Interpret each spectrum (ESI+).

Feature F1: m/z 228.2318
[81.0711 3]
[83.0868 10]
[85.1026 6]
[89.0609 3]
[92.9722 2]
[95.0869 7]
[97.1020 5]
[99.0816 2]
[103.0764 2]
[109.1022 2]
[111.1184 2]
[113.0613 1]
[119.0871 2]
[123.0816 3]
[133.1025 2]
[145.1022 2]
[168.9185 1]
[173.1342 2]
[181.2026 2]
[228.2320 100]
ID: Best ion formula, uncertain: C14H30NO+. Observed at 10 s.

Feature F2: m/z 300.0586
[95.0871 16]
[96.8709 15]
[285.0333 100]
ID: Reads as siloxane background ion. This scan alone may not settle the call. Confidence 0.93. Observed at 8 s.

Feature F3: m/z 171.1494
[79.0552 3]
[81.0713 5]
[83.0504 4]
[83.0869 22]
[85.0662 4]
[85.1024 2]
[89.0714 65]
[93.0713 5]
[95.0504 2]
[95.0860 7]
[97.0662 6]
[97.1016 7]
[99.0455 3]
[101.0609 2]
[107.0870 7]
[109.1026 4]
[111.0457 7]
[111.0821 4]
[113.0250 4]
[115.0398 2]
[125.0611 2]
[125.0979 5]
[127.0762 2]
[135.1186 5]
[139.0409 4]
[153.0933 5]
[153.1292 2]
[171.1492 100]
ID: C9H19N2O+; most likely C9H18N2O as [M+H]+. No structure assigned. Confidence 0.88. Observed at 10 s.
Peak assignments: m/z 79.0552 C6H7+ loss of C3H12N2O | m/z 89.0714 C3H9N2O+ loss of C6H10 | m/z 95.0860 C7H11+ loss of C2H8N2O | m/z 97.1016 C7H13+ loss of C2H6N2O | m/z 171.1492 C9H19N2O+ (precursor)
Chance of each structure for C9H18N2O [M+H]+: 3-Cyclohexyl-1,1-dimethylurea, CN(C)C(=O)NC1CCCCC1 0.24 | 1-Cyclohexyl-3-ethylurea, CCNC(=O)NC1CCCCC1 0.05 | something else 0.71

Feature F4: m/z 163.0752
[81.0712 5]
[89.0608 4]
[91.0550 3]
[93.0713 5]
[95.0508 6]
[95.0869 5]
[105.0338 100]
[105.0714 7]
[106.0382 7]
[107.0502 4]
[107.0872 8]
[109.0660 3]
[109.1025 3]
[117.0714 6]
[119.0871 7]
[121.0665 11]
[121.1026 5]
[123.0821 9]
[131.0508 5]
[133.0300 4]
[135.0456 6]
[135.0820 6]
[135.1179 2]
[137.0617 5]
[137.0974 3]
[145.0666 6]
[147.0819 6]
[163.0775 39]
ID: C10H11O2+; most likely C10H10O2 as [M+H]+. No structure assigned. This scan alone may not settle the call. Confidence 0.93. Observed at 9 s.
Peak assignments: m/z 105.0338 C7H5O+ loss of C3H6O
Chance of each structure for C10H10O2 [M+H]+: Allyl benzoate, C=CCOC(=O)c1ccccc1 0.30 | Benzoylacetone, CC(=O)CC(=O)c1ccccc1 0.21 | cyclopropyl benzoate, O=C(OC1CC1)c1ccccc1 0.12 | something else 0.37

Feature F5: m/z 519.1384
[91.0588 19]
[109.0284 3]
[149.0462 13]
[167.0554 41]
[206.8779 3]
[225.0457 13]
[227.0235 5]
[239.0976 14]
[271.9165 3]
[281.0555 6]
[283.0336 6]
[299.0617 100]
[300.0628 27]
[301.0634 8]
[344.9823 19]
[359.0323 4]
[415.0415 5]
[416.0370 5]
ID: Reads as siloxane background ion. Confidence 0.95. Observed at 5 s.

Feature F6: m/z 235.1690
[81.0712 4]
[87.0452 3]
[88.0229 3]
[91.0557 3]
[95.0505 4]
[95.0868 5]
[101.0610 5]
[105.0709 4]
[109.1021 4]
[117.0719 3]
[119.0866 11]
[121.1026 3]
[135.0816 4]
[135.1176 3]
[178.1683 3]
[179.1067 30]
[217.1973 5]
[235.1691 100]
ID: Ion formula C15H23O2+; adduct and structure open. This scan alone may not settle the call. Observed at 5 s.

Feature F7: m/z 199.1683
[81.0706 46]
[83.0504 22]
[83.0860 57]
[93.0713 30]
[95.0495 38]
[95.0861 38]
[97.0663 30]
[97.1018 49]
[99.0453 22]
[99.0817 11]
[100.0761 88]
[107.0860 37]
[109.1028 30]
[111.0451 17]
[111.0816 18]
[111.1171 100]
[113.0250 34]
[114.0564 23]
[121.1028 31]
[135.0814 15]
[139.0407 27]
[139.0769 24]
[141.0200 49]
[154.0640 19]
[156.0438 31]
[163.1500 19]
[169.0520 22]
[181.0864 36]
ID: Ion formula C12H23O2+; adduct and structure open. Observed at 7 s.

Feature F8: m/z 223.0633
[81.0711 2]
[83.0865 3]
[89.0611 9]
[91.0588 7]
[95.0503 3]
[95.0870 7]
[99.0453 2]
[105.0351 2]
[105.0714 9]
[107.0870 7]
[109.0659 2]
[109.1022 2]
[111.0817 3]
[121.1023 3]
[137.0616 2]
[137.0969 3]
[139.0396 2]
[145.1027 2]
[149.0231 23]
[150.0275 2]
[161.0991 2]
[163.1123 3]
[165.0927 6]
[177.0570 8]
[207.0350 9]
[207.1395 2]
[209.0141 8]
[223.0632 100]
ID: Neutral losses: CH2O2 to 177.0570. Observed at 8 s.

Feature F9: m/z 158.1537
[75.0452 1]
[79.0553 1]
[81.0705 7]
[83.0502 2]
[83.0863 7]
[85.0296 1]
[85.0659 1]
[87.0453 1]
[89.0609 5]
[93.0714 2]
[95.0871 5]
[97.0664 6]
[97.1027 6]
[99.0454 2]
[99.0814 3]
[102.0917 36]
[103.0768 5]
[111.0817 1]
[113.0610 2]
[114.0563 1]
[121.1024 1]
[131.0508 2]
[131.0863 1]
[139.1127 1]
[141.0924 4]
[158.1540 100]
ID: C9H20NO+; most likely C9H19NO as [M+H]+. No structure assigned. Confidence 0.85. Observed at 4 s.
Peak assignments: m/z 81.0705 C6H9+ loss of C3H11NO | m/z 83.0502 C5H7O+ loss of C4H13N | m/z 83.0863 C6H11+ loss of C3H9NO | m/z 99.0814 C6H11O+ loss of C3H9N | m/z 102.0917 C5H12NO+ loss of C4H8 | m/z 158.1540 C9H20NO+ (precursor)

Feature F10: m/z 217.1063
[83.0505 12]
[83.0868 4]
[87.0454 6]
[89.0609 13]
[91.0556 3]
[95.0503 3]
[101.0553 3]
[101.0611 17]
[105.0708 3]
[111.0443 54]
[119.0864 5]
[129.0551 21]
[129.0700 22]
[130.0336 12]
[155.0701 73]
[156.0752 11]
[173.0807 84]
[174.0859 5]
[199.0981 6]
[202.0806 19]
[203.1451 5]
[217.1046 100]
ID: Candidate ion formulas, none certain: C10H17O5+ (46% of fragment height). If right, neutral C10H16O5, [M+H]+. Assuming C10H17O5+: main product ions: 173.0807 C8H13O4+, 155.0701 C8H11O3+, 129.0551 C6H9O3+, 119.0864 C9H11+, 111.0443 C6H7O2+. Observed at 9 s.

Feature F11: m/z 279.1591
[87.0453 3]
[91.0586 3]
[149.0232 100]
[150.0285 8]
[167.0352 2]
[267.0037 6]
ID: Tentatively Dibutyl phthalate, CCCCOC(=O)c1ccccc1C(=O)OCCCC or a related isomer (C16H22O4, [M+H]+). Likely class: Benzene and substituted derivatives. Confidence 0.61. Observed at 10 s.
Peak assignments: m/z 149.0232 C8H5O3+
Chance of each structure for C16H22O4 [M+H]+: Dibutyl phthalate, CCCCOC(=O)c1ccccc1C(=O)OCCCC 0.61 | Diisobutyl phthalate, CC(C)COC(=O)c1ccccc1C(=O)OCC(C)C 0.11 | something else 0.28

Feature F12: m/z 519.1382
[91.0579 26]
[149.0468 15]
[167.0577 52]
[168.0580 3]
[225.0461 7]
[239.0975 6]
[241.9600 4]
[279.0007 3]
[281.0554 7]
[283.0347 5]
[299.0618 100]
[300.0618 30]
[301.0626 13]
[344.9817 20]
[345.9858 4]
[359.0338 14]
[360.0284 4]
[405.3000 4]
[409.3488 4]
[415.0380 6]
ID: Reads as siloxane background ion. Confidence 0.95. Observed at 10 s.

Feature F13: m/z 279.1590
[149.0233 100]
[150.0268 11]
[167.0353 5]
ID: Tentatively Dibutyl phthalate, CCCCOC(=O)c1ccccc1C(=O)OCCCC or a related isomer (C16H22O4, [M+H]+). Likely class: Benzene and substituted derivatives. This scan alone may not settle the call. Confidence 0.58. Observed at 5 s.
Peak assignments: m/z 149.0233 C8H5O3+
Chance of each structure for C16H22O4 [M+H]+: Dibutyl phthalate, CCCCOC(=O)c1ccccc1C(=O)OCCCC 0.58 | Diisobutyl phthalate, CC(C)COC(=O)c1ccccc1C(=O)OCC(C)C 0.10 | something else 0.32

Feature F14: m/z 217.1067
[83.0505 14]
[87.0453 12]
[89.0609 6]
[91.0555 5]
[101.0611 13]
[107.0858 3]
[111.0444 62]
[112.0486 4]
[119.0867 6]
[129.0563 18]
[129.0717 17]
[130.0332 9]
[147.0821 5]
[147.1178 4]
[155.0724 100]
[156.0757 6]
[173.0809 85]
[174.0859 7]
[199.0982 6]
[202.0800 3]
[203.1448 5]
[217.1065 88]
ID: Best ion formula, uncertain: C9H14N4NaO+. The call may need more than this one scan. Observed at 4 s.

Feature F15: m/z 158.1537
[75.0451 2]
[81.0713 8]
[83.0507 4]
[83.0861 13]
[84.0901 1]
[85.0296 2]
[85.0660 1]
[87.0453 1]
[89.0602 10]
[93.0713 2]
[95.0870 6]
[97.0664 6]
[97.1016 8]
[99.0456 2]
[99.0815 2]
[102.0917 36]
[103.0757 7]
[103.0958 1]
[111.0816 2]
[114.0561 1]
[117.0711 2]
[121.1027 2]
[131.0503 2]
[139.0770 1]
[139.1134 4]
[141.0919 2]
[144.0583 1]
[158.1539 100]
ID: C9H20NO+; most likely C9H19NO as [M+H]+. No structure assigned. Confidence 0.85. Observed at 10 s.
Peak assignments: m/z 83.0861 C6H11+ loss of C3H9NO | m/z 97.1016 C7H13+ loss of C2H7NO | m/z 99.0815 C6H11O+ loss of C3H9N | m/z 102.0917 C5H12NO+ loss of C4H8 | m/z 158.1539 C9H20NO+ (precursor)

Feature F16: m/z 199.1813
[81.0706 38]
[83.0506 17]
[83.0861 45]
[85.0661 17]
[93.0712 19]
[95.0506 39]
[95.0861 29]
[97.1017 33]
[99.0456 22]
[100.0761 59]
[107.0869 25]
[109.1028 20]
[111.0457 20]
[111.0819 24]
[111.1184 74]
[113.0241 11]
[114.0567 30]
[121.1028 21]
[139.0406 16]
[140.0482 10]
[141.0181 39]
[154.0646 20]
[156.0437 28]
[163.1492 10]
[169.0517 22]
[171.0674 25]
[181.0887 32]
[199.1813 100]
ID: Best ion formula, uncertain: C11H23N2O+. This ion alone may not settle the call. Observed at 6 s.

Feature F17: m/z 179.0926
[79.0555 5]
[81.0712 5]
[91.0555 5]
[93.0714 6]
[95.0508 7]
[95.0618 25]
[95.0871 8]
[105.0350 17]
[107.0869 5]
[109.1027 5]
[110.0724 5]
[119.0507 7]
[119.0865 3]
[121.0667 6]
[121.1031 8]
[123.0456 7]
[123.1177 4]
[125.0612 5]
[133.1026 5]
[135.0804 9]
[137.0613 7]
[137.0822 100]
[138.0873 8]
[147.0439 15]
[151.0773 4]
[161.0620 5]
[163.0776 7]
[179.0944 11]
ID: Best ion formula, uncertain: C8H11N4O+. This scan alone may not settle the call. Confidence 0.78. Observed at 8 s.
Peak assignments: m/z 137.0822 C6H9N4+ loss of C2H2O | m/z 179.0944 C8H11N4O+ (precursor)

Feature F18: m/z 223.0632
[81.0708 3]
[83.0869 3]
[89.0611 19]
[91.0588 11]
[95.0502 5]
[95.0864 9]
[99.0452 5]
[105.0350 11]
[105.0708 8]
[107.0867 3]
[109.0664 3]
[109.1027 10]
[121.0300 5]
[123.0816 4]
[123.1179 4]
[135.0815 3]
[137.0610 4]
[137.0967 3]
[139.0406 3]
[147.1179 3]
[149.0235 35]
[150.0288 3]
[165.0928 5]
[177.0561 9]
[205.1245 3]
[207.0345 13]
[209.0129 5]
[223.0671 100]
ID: Unknown. Observed at 2 s.

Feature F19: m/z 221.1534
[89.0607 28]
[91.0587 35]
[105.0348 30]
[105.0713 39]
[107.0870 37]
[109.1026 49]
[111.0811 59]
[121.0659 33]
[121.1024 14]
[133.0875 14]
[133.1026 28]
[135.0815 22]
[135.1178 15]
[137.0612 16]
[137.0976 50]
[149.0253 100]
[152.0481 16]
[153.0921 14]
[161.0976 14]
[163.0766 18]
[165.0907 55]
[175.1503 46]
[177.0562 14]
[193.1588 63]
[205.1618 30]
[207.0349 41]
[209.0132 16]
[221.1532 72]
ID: Best ion formula, uncertain: C14H21O2+. Observed at 5 s.

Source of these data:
Listed for the study as a whole: Homo sapiens, environmental samples
MS platform: Orbitrap (Q-Exactive)
Preparation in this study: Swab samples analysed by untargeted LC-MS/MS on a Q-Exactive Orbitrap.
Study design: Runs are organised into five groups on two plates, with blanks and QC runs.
Material: swab
